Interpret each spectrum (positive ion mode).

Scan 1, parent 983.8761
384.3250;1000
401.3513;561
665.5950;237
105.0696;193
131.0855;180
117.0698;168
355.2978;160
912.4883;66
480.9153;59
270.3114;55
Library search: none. No confident formula. Low-mass fragments fit 131.0855 C10H11+, 117.0698 C9H9+, 105.0696 C8H9+. Elutes at 15.8 min.

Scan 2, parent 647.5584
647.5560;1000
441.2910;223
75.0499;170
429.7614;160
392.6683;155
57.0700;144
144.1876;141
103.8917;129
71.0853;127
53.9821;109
Ion formula probably C39H76NaO5+. This ion alone may not settle the call. Elutes at 15.8 min.

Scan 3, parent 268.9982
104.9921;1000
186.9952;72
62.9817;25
Probably not a sample metabolite as such: salt cluster ion, C6H9O6Na4+. Elutes at 15.8 min.

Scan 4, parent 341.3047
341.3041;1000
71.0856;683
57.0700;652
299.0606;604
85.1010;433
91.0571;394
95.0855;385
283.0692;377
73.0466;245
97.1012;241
A weak lead: MG 18:0, C21H42O4, [M+H-H2O]+. Elutes at 15.8 min.
Peak assignments: 57.0700 = C4H9+; 71.0856 = C5H11+; 85.1010 = C6H13+; 95.0855 = C7H11+; 97.1012 = C7H13+; 341.3041 = precursor

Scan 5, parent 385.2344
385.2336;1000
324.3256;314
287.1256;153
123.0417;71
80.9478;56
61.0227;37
Ion formula probably C22H34NaO4+. A better scan would help confirm this. Elutes at 15.8 min.

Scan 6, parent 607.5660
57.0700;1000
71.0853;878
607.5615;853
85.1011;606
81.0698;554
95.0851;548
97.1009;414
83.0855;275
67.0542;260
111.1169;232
Ion C39H75O4+, likely [M+H-H2O]+ of C39H76O5; structure open. Class: Glycerolipids. Elutes at 15.8 min.
Peak assignments: 57.0700 = C4H9+; 67.0542 = C5H7+; 71.0853 = C5H11+; 81.0698 = C6H9+; 83.0855 = C6H11+; 85.1011 = C6H13+; 95.0851 = C7H11+; 97.1009 = C7H13+; 111.1169 = C8H15+; 607.5615 = precursor

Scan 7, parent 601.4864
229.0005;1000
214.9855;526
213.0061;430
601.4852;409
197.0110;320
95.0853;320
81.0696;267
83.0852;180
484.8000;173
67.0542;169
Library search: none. No confident formula. Low-mass fragments fit 95.0853 C7H11+, 83.0852 C6H11+, 81.0696 C6H9+, 67.0542 C5H7+. Elutes at 15.8 min.

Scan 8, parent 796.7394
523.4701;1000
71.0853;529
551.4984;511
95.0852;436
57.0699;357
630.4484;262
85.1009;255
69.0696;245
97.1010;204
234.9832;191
Ion formula probably C49H98NO6+. Elutes at 15.8 min.
Peak assignments: 57.0699 = C4H9+; 69.0696 = C5H9+; 71.0853 = C5H11+; 85.1009 = C6H13+; 95.0852 = C7H11+; 97.1010 = C7H13+; 523.4701 = C33H63O4+

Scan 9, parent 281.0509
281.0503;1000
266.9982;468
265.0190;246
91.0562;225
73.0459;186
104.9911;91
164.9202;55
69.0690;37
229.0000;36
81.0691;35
Likely siloxane background ion. Elutes at 15.8 min.

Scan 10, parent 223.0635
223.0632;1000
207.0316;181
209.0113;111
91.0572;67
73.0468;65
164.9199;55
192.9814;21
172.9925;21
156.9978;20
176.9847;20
Likely siloxane background ion. Elutes at 15.9 min.

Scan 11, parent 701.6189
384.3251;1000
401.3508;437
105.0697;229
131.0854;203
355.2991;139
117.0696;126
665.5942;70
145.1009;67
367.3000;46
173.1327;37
Ion formula probably C44H81N2O4+. Class: Fatty Acyls. Elutes at 15.9 min.
Structure candidates for C44H80N2O4 [M+H]+, most likely first: CCCCCCC(O)CCCCCCCCCCC(=O)NCc1cccc(CNC(=O)CCCCCCCCCCC(O)CCCCCC)c1, p=0.47; none of these, p=0.53
Peak assignments: 105.0697 = C8H9+; 117.0696 = C9H9+; 131.0854 = C10H11+; 145.1009 = C11H13+; 355.2991 = C25H39O+; 367.3000 = C26H39O+; 384.3251 = C26H42NO+; 401.3508 = C26H45N2O+; 665.5942 = C44H77N2O2+ (2 H2O lost)

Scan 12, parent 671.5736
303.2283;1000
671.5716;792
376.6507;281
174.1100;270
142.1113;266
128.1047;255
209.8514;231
Ion formula C45H76NaO2+; adduct and structure open. A better scan would help confirm this. Elutes at 15.9 min.

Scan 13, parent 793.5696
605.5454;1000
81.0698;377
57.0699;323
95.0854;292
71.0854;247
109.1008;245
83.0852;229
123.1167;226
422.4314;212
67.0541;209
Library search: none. No confident formula. Low-mass fragments fit 123.1167 C9H15+, 109.1008 C8H13+, 95.0854 C7H11+, 83.0852 C6H11+, 81.0698 C6H9+, 71.0854 C5H11+, 67.0541 C5H7+, 57.0699 C4H9+. Elutes at 15.9 min.

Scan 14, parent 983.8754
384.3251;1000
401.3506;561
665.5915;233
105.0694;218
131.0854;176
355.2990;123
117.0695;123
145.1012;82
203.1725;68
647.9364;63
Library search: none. No confident formula. Low-mass fragments fit 145.1012 C11H13+, 131.0854 C10H11+, 117.0695 C9H9+, 105.0694 C8H9+. Elutes at 15.9 min.

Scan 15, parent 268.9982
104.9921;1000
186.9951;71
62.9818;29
Probably not a sample metabolite as such: salt cluster ion, C6H9O6Na4+. Elutes at 15.9 min.

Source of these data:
Organism or sample type: Homo sapiens
Instrument: Thermo Q Exactive Orbitrap
Genotype: wild type
Material: lung cancer cells
Time: 24 hours
Treatment: 13C3 serine tracer
Method: reversed phase C18, positive mode
Strain: A549
Title: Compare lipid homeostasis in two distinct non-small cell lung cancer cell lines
